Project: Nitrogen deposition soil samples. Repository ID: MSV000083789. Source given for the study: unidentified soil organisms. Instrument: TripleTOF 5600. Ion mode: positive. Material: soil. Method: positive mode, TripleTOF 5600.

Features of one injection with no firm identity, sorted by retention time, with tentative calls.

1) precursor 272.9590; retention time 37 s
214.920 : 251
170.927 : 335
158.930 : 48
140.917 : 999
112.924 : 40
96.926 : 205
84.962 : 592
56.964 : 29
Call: Reads as inorganic or metal-containing ion. Estimated probability 0.80.

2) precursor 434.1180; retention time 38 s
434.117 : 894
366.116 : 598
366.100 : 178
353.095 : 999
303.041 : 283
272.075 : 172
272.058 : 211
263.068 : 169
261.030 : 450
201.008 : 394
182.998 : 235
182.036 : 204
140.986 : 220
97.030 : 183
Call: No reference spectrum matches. No confident formula. Fragments with one fitting formula: 97.030 C5H5O2+.

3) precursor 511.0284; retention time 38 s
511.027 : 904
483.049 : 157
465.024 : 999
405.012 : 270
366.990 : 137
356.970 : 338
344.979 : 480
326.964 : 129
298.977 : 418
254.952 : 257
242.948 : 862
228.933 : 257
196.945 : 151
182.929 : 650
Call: Reads as inorganic or metal-containing ion. Estimated probability 0.80.

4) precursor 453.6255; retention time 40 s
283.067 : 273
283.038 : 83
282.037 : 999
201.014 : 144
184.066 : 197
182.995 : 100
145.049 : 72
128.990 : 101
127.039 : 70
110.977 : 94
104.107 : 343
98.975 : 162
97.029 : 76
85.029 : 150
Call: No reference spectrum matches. No confident formula. Fragments with one fitting formula: 104.107 C5H14NO+, 85.029 C4H5O2+.

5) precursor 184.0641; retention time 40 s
184.063 : 124 <precursor>
104.107 : 999 <C5H14NO+>
101.949 : 55
86.096 : 46 <C5H12N+>
84.961 : 35
71.954 : 22
71.074 : 27
60.082 : 248 <C3H10N+>
59.074 : 23
58.066 : 91 <C3H8N+>
56.050 : 24
45.060 : 29
45.035 : 68
44.052 : 40
Call: Tentatively choline sulfate, C[N+](C)(C)CCOS(=O)(=O)[O-] (C5H14NO4S, [M]+). Likely class: Organic sulfuric acids and derivatives. Estimated probability 0.69.
Ranked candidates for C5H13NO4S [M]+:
choline sulfate, C[N+](C)(C)CCOS(=O)(=O)[O-] (0.69)
something else (0.31)

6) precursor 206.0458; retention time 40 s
206.047 : 999 <precursor>
146.973 : 933 <C2H4NaO4S+>
126.097 : 68
126.087 : 46
110.978 : 107
98.976 : 101 <H3O4S+>
97.031 : 100
86.097 : 506 <C5H12N+>
84.961 : 131
82.065 : 74 <C5H8N+>
71.074 : 221
70.067 : 101 <C4H8N+>
67.015 : 50 <C2H4NaO+>
56.053 : 61
Call: Likely choline sulfate, C[N+](C)(C)CCOS(=O)(=O)[O-] (C5H13NO4S, [M+Na]+). Likely class: Organic sulfuric acids and derivatives. A better scan would help confirm this. Estimated probability 0.76.
Ranked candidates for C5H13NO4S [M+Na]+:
choline sulfate, C[N+](C)(C)CCOS(=O)(=O)[O-] (0.76)
something else (0.24)

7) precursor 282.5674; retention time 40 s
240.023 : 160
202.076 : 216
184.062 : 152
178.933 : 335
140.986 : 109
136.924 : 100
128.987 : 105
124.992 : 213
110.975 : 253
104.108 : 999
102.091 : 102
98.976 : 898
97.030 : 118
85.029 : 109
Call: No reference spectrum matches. No confident formula.

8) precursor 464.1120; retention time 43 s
204.087 : 599 <C8H14NO5+>
186.072 : 550
185.033 : 82
168.064 : 252 <C8H10NO3+>
144.063 : 304
138.055 : 999 <C7H8NO2+>
126.058 : 286
98.059 : 119 <C5H8NO+>
85.027 : 28
69.036 : 50
Call: [M+H]+ of C14H26NO14P; a weak lead is CC(=O)NC1C(O)OC(CO)C(OC2OC(CO)C(O)C(O)C2O)C1OP(=O)(O)O or something close to it. Likely class: Organooxygen compounds. Estimated probability 0.52.

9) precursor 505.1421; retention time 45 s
325.123 : 206 <C11H21N2O9+>
325.107 : 346
204.087 : 946 <C8H14NO5+>
186.075 : 972 <C8H12NO4+>
168.063 : 511
163.060 : 976 <C6H11O5+>
158.999 : 161
145.048 : 999
144.066 : 321 <C6H10NO3+>
138.055 : 914 <C7H8NO2+>
127.039 : 647 <C6H7O3+>
126.051 : 259
97.028 : 202 <C5H5O2+>
85.028 : 670 <C4H5O2+>
Call: Best ion formula, uncertain: C16H30N2O14P+. Estimated probability 0.54.
Ranked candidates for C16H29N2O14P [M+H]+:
CC(=O)NC1C(OP(=O)(O)OC2OC(CO)C(O)C(O)C2NC(C)=O)OC(CO)C(O)C1O (0.17)
alpha-ManpAc-(1-P-6)-ManpAc, CC(=O)NC1C(O)OC(COP(=O)(O)OC2OC(CO)C(O)C(O)C2NC(C)=O)C(O)C1O (0.05)
diacetylchitobiose-6'-phosphate, CC(=O)NC1C(O)OC(CO)C(OC2OC(COP(=O)(O)O)C(O)C(O)C2NC(C)=O)C1O (0.03)
something else (0.75)

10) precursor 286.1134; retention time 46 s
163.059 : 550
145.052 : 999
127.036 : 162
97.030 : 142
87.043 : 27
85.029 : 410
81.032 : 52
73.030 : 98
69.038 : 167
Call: C9H20NO9+; most likely C9H16O9 as [M+NH4]+. No structure assigned.

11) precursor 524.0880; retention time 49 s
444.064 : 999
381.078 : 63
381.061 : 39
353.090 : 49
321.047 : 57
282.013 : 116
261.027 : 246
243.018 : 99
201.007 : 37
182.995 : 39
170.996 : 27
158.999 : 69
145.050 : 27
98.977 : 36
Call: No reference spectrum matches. Formula candidates: C26H17F3N3O4S+, score 0.39.

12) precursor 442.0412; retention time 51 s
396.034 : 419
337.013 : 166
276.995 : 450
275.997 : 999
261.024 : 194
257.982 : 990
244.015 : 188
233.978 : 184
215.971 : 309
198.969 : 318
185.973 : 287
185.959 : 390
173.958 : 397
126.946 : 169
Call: Reads as inorganic or metal-containing ion. Estimated probability 0.80.

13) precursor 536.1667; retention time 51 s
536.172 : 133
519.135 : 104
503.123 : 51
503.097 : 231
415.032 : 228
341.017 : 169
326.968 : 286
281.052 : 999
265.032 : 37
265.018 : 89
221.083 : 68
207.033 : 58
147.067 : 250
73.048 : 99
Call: Reads as siloxane background ion. Estimated probability 0.95.

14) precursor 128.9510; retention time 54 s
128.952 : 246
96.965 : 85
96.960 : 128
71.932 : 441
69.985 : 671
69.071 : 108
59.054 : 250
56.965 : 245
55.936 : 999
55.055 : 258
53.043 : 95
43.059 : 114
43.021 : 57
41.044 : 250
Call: Reads as inorganic or metal-containing ion. A better scan would help confirm this. Estimated probability 0.76.

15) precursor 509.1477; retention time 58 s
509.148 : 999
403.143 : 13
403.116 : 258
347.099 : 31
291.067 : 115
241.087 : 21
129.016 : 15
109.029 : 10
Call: C18H30NaO15+; most likely C18H30O15 as [M+Na]+. No structure assigned.
